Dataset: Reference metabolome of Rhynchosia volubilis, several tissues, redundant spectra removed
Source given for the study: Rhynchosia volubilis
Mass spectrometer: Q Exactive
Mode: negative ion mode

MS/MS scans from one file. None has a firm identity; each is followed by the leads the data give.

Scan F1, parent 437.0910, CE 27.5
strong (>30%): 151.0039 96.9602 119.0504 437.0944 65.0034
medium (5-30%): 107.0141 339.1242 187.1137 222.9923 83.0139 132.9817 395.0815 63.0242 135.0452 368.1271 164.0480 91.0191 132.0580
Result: Formula candidates: C20H21O9S-, score 0.62. Top candidate: [M-H]- of C20H22O9S. Under C20H21O9S-: assigned ions: 395.0815 C18H19O8S-, 339.1242 C20H19O5-, 222.9923 C6H7O7S-, 187.1137 C13H15O-, 135.0452 C8H7O2-, 119.0504 C8H7O-, 96.9602 HO4S-, 83.0139 C4H3O2-, 65.0034 C4HO-, 63.0242 C5H3-.

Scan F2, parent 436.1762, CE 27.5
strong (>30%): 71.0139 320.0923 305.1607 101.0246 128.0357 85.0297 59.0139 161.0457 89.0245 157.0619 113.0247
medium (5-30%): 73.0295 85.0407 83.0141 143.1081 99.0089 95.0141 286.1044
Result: Formula candidates: C17H30N3O8S-, score 0.69. Top candidate: [M-H]- of C17H31N3O8S. Under C17H30N3O8S-: main product ions: 320.0923 C11H18N3O6S-, 305.1607 C14H25O7-, 286.1044 C11H16N3O6-, 161.0457 C6H9O5-, 157.0619 C6H9N2O3-, 143.1081 C8H15O2-, 128.0357 C5H6NO3-, 113.0247 C5H5O3-, 101.0246 C4H5O3-, 99.0089 C4H3O3-, 95.0141 C5H3O2-, 89.0245 C3H5O3-, 85.0407 C3H5N2O-, 85.0297 C4H5O2-, 83.0141 C4H3O2-, 73.0295 C3H5O2-, 71.0139 C3H3O2-, 59.0139 C2H3O2-.

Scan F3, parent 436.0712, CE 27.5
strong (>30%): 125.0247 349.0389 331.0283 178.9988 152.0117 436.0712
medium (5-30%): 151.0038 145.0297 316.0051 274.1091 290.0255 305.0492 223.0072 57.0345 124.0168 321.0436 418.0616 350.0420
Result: Formula candidates: C19H18NO9S-, score 0.79; C22H15ClN3O5-, score 0.17. Top candidate: [M-H]- of C19H19NO9S. Under C19H18NO9S-: peaks explained: 418.0616 C19H16NO8S-, 349.0389 C16H13O7S-, 331.0283 C16H11O6S-, 321.0436 C15H13O6S-, 305.0492 C15H13O5S-, 274.1091 C15H16NO4-, 223.0072 C10H7O4S-, 145.0297 C9H5O2-, 125.0247 C6H5O3-, 57.0345 C3H5O-. Mass differences fit H2O to 418.0616.

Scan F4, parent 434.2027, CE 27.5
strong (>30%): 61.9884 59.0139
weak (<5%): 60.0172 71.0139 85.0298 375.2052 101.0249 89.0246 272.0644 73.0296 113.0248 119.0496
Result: Formula candidates: C19H32NO10-, score 0.52. Small ions: 59.0139 C2H3O2-.

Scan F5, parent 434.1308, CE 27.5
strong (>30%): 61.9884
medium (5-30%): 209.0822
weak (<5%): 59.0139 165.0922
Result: Best ion formula, uncertain: C17H24NO12-.
Annotated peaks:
  209.0822 = C11H13O4-

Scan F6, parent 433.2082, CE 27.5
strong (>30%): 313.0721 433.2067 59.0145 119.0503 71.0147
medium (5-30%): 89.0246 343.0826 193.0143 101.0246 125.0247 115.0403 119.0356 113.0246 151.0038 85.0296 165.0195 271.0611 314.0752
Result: Small ions: 125.0247 C6H5O3-, 119.0356 C4H7O4-, 115.0403 C5H7O3-, 113.0246 C5H5O3-, 101.0246 C4H5O3-, 89.0246 C3H5O3-, 85.0296 C4H5O2-. Possible markers: 89.0246 (lactate).

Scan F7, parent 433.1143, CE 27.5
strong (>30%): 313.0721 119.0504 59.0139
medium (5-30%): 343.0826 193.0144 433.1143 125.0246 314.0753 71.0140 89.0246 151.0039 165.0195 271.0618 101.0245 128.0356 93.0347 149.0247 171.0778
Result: Likely 8-C-Glucosylnaringenin, O=C1CC(c2ccc(O)cc2)Oc2c1c(O)cc(O)c2C1OC(CO)C(O)C(O)C1O or a close isomer (C21H22O10, [M-H]-). Likely class: Flavonoids.
Annotated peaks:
  433.1143 = precursor
  343.0826 = C18H15O7- loss of C3H6O3
  313.0721 = C17H13O6- loss of C4H8O4
  271.0618 = C15H11O5- loss of C6H10O5
  193.0144 = C9H5O5-
  165.0195 = C8H5O4-
  149.0247 = C8H5O3-
  125.0246 = C6H5O3-
  119.0504 = C8H7O-
  101.0245 = C4H5O3-
  93.0347 = C6H5O-
  89.0246 = C3H5O3-
  71.0140 = C3H3O2-
  59.0139 = C2H3O2-
Structure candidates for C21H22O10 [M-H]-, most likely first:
  Hemiphloin, O=C1CC(c2ccc(O)cc2)Oc2cc(O)c(C3OC(CO)C(O)C(O)C3O)c(O)c21: 17%
  8-C-Glucosylnaringenin, O=C1CC(c2ccc(O)cc2)Oc2c1c(O)cc(O)c2C1OC(CO)C(O)C(O)C1O: 13%
  other: 70%

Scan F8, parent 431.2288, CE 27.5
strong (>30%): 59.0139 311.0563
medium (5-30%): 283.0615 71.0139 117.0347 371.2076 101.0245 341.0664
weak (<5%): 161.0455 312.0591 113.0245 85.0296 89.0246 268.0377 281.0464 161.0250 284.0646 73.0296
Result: Best ion formula, uncertain: C21H35O9-.
Annotated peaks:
  371.2076 = C19H31O7- loss of C2H4O2
  161.0455 = C6H9O5-
  117.0347 = C8H5O-
  113.0245 = C5H5O3-
  101.0245 = C4H5O3-
  71.0139 = C3H3O2-
  59.0139 = C2H3O2-

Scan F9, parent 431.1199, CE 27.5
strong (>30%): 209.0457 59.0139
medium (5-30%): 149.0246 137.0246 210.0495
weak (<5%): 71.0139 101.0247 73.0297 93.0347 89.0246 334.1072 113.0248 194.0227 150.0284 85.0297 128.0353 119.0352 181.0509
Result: Likely formula C18H24O12 ([M-H]-, ion C18H23O12-).
Annotated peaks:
  209.0457 = C10H9O5-
  149.0246 = C8H5O3-
  137.0246 = C7H5O3-
  71.0139 = C3H3O2-
  59.0139 = C2H3O2-

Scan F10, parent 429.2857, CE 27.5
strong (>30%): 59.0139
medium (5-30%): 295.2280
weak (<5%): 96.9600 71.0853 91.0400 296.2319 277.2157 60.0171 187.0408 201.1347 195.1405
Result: Likely formula C23H42O7 ([M-H]-, ion C23H41O7-).
Annotated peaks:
  295.2280 = C18H31O3- loss of C5H10O4
  59.0139 = C2H3O2-

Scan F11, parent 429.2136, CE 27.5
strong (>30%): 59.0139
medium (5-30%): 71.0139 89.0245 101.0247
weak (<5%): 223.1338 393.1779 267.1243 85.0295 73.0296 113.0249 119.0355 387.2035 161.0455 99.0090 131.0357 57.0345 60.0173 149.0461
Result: Likely formula C21H34O9 ([M-H]-, ion C21H33O9-).
Annotated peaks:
  223.1338 = C13H19O3-
  101.0247 = C4H5O3-
  89.0245 = C3H5O3-
  71.0139 = C3H3O2-
  59.0139 = C2H3O2-

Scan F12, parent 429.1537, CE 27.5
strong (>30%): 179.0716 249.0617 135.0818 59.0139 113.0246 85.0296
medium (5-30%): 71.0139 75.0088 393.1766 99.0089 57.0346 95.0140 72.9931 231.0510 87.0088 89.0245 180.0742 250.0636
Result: Formula candidates: C16H30O11P-, score 0.70. Under C16H30O11P-: main product ions: 249.0617 C9H13O8-, 231.0510 C9H11O7-, 179.0716 C10H11O3-, 135.0818 C9H11O-, 113.0246 C5H5O3-, 99.0089 C4H3O3-, 95.0140 C5H3O2-, 89.0245 C3H5O3-, 87.0088 C3H3O3-, 85.0296 C4H5O2-, 75.0088 C2H3O3-, 72.9931 C2HO3-, 71.0139 C3H3O2-, 59.0139 C2H3O2-, 57.0346 C3H5O-.

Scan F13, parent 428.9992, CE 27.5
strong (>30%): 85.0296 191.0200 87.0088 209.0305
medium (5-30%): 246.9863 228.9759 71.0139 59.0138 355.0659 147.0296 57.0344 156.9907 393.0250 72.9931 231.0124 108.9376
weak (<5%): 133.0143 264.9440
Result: Small ions: 87.0088 C3H3O3-, 85.0296 C4H5O2-, 72.9931 C2HO3-, 71.0139 C3H3O2-, 59.0138 C2H3O2-, 57.0344 C3H5O-.

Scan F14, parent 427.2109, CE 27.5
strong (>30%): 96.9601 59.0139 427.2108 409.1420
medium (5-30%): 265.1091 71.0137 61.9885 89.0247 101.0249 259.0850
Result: Small ions: 101.0249 C4H5O3-, 89.0247 C3H5O3-, 71.0137 C3H3O2-, 59.0139 C2H3O2-. Possible markers: 89.0247 (lactate).

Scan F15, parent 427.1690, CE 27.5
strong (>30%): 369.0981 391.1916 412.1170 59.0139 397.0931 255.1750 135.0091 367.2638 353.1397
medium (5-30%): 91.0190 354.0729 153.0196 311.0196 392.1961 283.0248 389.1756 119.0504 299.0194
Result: Mass differences fit HCl to 391.1916. Small ions: 59.0139 C2H3O2-.

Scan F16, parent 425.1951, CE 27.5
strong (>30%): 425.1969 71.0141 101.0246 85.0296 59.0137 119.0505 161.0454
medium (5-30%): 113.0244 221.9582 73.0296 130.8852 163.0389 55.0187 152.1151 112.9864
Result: Small ions: 113.0244 C5H5O3-, 101.0246 C4H5O3-, 85.0296 C4H5O2-, 73.0296 C3H5O2-, 71.0141 C3H3O2-, 59.0137 C2H3O2-, 55.0187 C3H3O-. Possible markers: 113.0244 (hexuronic acid or hexose fragment).

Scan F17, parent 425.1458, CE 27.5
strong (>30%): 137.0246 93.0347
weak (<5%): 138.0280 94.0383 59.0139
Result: Likely formula C20H26O10 ([M-H]-, ion C20H25O10-).
Annotated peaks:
  137.0246 = C7H5O3-
  93.0347 = C6H5O-

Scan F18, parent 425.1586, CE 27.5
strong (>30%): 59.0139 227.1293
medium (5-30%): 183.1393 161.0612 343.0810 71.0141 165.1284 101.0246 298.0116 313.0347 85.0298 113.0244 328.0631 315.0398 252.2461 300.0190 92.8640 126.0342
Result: Small ions: 165.1284 C11H17O-, 113.0244 C5H5O3-, 101.0246 C4H5O3-, 85.0298 C4H5O2-, 71.0141 C3H3O2-, 59.0139 C2H3O2-.

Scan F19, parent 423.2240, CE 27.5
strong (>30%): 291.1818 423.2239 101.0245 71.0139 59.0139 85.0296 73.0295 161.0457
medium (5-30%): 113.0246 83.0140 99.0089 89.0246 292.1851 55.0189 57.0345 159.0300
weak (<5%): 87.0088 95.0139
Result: Tentatively CCCCCCCCOC1OC(COC2OCC(O)C(O)C2O)C(O)C(O)C1O or a related isomer (C19H36O10, [M-H]-). Likely class: Fatty Acyls.
Annotated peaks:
  423.2239 = precursor
  291.1818 = C14H27O6- loss of C5H8O4
  161.0457 = C6H9O5-
  159.0300 = C6H7O5-
  113.0246 = C5H5O3-
  101.0245 = C4H5O3-
  99.0089 = C4H3O3-
  95.0139 = C5H3O2-
  89.0246 = C3H5O3-
  87.0088 = C3H3O3-
  85.0296 = C4H5O2-
  83.0140 = C4H3O2-
  73.0295 = C3H5O2-
  71.0139 = C3H3O2-
  59.0139 = C2H3O2-
  57.0345 = C3H5O-
  55.0189 = C3H3O-

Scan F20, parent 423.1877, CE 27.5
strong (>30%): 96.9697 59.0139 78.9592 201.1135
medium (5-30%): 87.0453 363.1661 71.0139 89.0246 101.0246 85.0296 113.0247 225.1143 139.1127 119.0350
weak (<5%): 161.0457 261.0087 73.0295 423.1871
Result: Ion formula C18H31O11-; adduct and structure open.
Annotated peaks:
  423.1871 = precursor
  363.1661 = C16H27O9- loss of C2H4O2
  225.1143 = C12H17O4- loss of C6H14O7
  201.1135 = C10H17O4-
  161.0457 = C6H9O5-
  139.1127 = C9H15O-
  119.0350 = C4H7O4-
  113.0247 = C5H5O3-
  101.0246 = C4H5O3-
  89.0246 = C3H5O3-
  87.0453 = C4H7O2-
  85.0296 = C4H5O2-
  73.0295 = C3H5O2-
  71.0139 = C3H3O2-
  59.0139 = C2H3O2-

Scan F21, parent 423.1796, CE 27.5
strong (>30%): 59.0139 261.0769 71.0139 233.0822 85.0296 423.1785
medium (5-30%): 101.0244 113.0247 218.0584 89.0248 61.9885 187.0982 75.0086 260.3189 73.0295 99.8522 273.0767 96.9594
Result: Small ions: 113.0247 C5H5O3-, 101.0244 C4H5O3-, 89.0248 C3H5O3-, 85.0296 C4H5O2-, 75.0086 C2H3O3-, 73.0295 C3H5O2-, 71.0139 C3H3O2-, 59.0139 C2H3O2-. Possible markers: 113.0247 (hexuronic acid or hexose fragment).

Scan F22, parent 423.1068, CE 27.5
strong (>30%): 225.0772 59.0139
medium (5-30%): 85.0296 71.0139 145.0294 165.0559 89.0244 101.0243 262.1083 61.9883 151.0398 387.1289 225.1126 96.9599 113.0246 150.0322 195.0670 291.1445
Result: Likely formula C17H24O10 ([M+Cl]-, ion C17H24ClO10-).
Annotated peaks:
  291.1445 = C13H23O7- loss of C4HClO3
  225.1126 = C12H17O4- loss of C5H7ClO6
  225.0772 = C11H13O5- loss of C6H11ClO5
  195.0670 = C10H11O4-
  165.0559 = C9H9O3-
  151.0398 = C8H7O3-
  145.0294 = C9H5O2-
  113.0246 = C5H5O3-
  101.0243 = C4H5O3-
  89.0244 = C3H5O3-
  85.0296 = C4H5O2-
  71.0139 = C3H3O2-
  59.0139 = C2H3O2-

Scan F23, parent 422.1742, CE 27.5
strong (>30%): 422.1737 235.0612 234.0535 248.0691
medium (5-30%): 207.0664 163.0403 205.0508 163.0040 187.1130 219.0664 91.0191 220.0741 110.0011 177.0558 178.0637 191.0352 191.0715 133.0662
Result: Formula candidates: C21H29NO6P-, score 0.84. Top candidate: [M-H]- of C21H30NO6P. Under C21H29NO6P-: fragment formulas: 248.0691 C9H15NO5P-, 234.0535 C8H13NO5P-, 220.0741 C8H15NO4P-, 191.0715 C11H11O3-, 187.1130 C13H15O-, 178.0637 C6H13NO3P-, 177.0558 C10H9O3-, 163.0403 C9H7O3-, 133.0662 C9H9O-, 110.0011 CH5NO3P-.

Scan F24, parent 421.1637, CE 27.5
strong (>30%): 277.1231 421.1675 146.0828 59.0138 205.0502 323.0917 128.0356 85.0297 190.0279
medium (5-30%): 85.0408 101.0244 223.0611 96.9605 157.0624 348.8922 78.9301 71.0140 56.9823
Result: Small ions: 157.0624 C6H9N2O3-, 146.0828 C6H12NO3-, 128.0356 C5H6NO3-, 101.0244 C4H5O3-, 85.0408 C3H5N2O-, 85.0297 C4H5O2-, 71.0140 C3H3O2-, 59.0138 C2H3O2-.

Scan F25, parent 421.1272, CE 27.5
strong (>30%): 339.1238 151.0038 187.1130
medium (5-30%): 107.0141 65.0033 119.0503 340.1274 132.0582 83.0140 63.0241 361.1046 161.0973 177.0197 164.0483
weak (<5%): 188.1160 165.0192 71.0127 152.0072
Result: Small ions: 83.0140 C4H3O2-, 63.0241 C5H3-.
